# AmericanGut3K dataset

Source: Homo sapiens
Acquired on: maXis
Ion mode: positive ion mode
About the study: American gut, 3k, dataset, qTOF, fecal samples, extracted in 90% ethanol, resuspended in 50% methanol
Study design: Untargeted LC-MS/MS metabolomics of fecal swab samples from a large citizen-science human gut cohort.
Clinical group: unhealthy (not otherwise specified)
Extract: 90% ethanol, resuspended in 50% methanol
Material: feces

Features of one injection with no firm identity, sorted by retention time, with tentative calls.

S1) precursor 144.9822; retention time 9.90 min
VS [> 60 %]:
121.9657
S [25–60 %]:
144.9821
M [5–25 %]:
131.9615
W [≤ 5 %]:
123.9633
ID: Likely inorganic or metal-containing ion.

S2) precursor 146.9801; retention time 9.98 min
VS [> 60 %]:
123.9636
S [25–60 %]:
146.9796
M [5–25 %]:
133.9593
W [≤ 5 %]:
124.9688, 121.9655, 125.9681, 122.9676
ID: Likely inorganic or metal-containing ion.

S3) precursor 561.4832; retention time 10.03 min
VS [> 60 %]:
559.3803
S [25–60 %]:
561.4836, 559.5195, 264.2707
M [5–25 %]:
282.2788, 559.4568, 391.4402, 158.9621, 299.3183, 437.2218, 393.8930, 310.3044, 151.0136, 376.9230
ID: Composition C34H66NaO4+; not identified further. This ion alone may not settle the call.

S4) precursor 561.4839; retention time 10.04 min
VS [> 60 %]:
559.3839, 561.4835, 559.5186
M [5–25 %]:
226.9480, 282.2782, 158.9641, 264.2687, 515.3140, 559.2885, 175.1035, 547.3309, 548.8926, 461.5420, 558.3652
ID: Tentative composition C36H65O4+. This scan alone may not settle the call.

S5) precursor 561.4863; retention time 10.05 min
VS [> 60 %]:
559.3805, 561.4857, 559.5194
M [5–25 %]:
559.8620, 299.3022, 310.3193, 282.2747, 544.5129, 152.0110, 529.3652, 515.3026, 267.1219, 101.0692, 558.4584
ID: Tentative composition C36H65O4+. This scan alone may not settle the call.

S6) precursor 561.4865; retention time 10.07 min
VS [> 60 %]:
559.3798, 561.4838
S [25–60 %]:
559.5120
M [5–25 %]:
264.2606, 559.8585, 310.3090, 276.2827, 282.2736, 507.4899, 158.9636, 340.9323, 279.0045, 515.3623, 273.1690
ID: Tentative composition C36H65O4+. This scan alone may not settle the call.

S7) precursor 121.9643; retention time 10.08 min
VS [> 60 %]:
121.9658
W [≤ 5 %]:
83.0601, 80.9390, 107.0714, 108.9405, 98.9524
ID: Likely inorganic or metal-containing ion.

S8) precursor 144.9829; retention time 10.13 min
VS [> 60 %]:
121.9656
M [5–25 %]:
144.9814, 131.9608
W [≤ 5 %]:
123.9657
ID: Tentative composition C5H2N2NaS+. This scan alone may not settle the call. Some main peaks are unassigned, so the spectrum may be mixed.
